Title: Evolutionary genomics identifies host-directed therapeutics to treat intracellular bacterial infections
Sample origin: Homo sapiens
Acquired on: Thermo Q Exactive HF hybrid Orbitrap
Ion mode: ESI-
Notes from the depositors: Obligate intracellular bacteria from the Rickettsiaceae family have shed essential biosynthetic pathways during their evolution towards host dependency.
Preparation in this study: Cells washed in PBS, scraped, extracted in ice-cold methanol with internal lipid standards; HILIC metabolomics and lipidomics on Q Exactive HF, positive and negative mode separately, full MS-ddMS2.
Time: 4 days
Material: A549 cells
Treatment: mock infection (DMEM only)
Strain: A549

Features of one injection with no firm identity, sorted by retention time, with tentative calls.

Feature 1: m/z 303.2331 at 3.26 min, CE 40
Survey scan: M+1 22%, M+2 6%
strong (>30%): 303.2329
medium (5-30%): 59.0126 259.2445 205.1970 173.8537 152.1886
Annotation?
Ion C20H31O2-, likely [M-H]- of C20H32O2; structure open.

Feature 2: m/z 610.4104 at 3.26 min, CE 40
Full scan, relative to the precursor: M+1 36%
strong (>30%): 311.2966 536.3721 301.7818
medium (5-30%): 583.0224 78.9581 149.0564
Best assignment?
Ion formula C30H61NO9P-; adduct and structure open. A better scan would help confirm this.

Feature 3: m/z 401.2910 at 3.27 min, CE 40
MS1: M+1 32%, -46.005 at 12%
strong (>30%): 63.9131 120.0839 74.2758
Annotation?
Tentative composition C22H41O6-. A better scan would help confirm this. Some main peaks are unassigned, so the spectrum may be mixed.

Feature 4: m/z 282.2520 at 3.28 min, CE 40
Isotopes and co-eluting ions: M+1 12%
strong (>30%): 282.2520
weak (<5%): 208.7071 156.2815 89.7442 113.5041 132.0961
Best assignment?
Tentative composition C18H33O2-. What was isolated is the M+1 isotope of that ion.

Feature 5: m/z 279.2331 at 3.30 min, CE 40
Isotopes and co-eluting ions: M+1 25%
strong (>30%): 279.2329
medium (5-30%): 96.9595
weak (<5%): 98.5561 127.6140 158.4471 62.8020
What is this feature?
Ion formula C18H31O2-; adduct and structure open. A better scan would help confirm this.

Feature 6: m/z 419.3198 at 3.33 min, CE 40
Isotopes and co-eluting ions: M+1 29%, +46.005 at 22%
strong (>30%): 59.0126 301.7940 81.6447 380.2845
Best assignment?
Tentative composition C23H45O6-. What was isolated is the M+2 isotope of that ion.

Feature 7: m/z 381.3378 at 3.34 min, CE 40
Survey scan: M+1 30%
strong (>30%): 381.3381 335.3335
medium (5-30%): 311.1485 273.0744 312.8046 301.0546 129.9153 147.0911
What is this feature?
Tentative composition C24H45O3-. A better scan would help confirm this.

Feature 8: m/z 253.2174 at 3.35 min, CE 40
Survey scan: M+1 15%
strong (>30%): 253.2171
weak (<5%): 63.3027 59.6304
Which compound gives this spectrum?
Tentative composition C16H29O2-. A better scan would help confirm this.

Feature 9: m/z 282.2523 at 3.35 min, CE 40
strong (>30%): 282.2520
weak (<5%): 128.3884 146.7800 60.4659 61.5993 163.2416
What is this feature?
Tentative composition C18H33O2-. What was isolated is the M+1 isotope of that ion.

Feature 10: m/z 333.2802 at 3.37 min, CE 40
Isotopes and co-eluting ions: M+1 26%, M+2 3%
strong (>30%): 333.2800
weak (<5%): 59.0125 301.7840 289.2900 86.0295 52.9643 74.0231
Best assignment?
Ion formula C22H37O2-; adduct and structure open. A better scan would help confirm this.

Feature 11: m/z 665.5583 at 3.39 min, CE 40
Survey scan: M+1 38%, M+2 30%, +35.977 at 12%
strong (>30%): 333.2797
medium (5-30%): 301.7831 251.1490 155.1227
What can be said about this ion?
Likely inorganic or metal-containing ion. A better scan would help confirm this. Estimated probability 0.78.

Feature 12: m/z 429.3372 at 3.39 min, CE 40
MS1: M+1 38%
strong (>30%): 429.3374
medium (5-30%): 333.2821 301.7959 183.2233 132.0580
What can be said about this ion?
Tentative composition C28H45O3-. A better scan would help confirm this.

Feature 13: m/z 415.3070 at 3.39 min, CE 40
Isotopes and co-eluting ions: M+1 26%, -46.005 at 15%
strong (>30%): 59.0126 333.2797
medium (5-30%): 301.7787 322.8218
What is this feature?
Tentative composition C23H43O6-. A better scan would help confirm this.

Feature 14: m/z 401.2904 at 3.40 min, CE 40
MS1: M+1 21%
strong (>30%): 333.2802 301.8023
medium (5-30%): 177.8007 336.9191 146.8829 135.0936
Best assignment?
Tentative composition C22H41O6-. A better scan would help confirm this.

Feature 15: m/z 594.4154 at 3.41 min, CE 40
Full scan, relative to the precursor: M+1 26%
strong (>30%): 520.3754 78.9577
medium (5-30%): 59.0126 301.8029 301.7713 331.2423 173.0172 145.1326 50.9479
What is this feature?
Likely the lipid LPC O-20:1 (C28H58NO6P, [M+CH3COO]-).

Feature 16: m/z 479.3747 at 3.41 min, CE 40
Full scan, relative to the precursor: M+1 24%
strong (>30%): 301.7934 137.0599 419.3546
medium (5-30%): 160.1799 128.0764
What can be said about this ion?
Tentative composition C29H51O5-. Some main peaks are unassigned, so the spectrum may be mixed.

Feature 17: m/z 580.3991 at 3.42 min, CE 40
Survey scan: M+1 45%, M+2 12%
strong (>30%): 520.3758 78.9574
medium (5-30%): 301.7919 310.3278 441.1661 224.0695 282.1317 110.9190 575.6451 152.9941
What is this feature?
Ion formula C29H59NO8P-; adduct and structure open. A better scan would help confirm this. Some main peaks are unassigned, so the spectrum may be mixed.

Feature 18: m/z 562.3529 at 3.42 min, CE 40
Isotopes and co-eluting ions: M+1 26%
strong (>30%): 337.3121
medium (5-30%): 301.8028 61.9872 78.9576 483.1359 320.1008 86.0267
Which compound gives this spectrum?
Tentative composition C28H53NO8P-. This ion alone may not settle the call.

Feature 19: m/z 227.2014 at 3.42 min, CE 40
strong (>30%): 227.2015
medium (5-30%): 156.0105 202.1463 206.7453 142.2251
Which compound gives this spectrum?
Tentative composition C14H27O2-. Possibly formed in the source.

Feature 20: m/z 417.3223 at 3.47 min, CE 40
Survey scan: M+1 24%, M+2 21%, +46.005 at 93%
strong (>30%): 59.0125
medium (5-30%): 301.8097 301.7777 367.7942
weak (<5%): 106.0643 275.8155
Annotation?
Tentative composition C23H45O6-. A better scan would help confirm this.

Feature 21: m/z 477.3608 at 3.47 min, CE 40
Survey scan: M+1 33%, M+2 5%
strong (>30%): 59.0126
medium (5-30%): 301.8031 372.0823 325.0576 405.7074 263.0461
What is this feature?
Tentative composition C29H49O5-. A better scan would help confirm this.

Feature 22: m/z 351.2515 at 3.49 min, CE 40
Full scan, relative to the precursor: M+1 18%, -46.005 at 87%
strong (>30%): 283.2642 [C18H35O2- (CHNaO2 lost)] 351.2525 [C19H36NaO4- precursor]
medium (5-30%): 301.8070 301.7713
weak (<5%): 177.0491 327.8957
Which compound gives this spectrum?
Tentative composition C19H36NaO4-. This ion alone may not settle the call. Estimated probability 0.81.

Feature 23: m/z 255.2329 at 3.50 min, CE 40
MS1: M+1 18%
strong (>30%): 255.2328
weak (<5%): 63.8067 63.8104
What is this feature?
Tentative composition C16H31O2-. A better scan would help confirm this.

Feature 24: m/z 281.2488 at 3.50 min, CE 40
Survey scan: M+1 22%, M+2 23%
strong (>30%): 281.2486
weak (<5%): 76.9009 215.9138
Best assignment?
Tentative composition C18H33O2-. A better scan would help confirm this.

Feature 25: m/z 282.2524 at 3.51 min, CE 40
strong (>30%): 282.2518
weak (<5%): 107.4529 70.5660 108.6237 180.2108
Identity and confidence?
Tentative composition C18H33O2-. What was isolated is the M+1 isotope of that ion.

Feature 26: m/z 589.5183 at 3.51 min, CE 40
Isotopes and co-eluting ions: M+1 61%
strong (>30%): 283.2641 [C18H35O2-] 589.5172 [C36H70NaO4- precursor]
medium (5-30%): 61.9874 301.7982 114.8932
weak (<5%): 413.7278 252.9343
Annotation?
Tentative composition C36H70NaO4-. This ion alone may not settle the call. Estimated probability 0.87.

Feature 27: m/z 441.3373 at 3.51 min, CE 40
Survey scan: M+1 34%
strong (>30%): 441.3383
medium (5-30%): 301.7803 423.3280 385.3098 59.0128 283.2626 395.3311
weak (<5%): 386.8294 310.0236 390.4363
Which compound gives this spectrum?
Tentative composition C29H45O3-. A better scan would help confirm this.

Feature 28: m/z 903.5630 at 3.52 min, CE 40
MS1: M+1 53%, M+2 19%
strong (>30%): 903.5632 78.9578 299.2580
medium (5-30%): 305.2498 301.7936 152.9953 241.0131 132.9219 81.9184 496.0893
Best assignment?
Ion formula C47H84O14P-; adduct and structure open.

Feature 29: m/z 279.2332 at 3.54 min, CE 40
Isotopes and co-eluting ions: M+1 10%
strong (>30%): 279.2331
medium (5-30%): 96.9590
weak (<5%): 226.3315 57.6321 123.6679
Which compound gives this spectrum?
Tentative composition C18H31O2-. A better scan would help confirm this.

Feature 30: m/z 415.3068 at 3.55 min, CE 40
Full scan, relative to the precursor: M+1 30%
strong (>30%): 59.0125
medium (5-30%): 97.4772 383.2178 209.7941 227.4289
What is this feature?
Tentative composition C23H43O6-. A better scan would help confirm this.

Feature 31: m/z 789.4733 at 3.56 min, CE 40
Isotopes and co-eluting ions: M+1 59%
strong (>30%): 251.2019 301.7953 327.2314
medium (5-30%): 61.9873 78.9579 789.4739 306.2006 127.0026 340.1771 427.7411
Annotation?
Ion formula C44H70O10P-; adduct and structure open. A better scan would help confirm this.

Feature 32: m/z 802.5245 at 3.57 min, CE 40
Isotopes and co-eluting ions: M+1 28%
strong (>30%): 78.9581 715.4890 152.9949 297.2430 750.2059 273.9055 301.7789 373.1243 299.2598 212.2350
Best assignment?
Tentative composition C42H77NO11P-. A better scan would help confirm this.

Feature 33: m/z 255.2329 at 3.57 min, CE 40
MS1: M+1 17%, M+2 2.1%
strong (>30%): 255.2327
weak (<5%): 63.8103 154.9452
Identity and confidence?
Tentative composition C16H31O2-. A better scan would help confirm this.

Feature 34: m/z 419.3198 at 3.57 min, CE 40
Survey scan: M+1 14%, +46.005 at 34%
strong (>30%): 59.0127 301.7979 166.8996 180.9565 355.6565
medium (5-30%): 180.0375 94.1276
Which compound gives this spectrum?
Tentative composition C23H45O6-. What was isolated is the M+2 isotope of that ion.
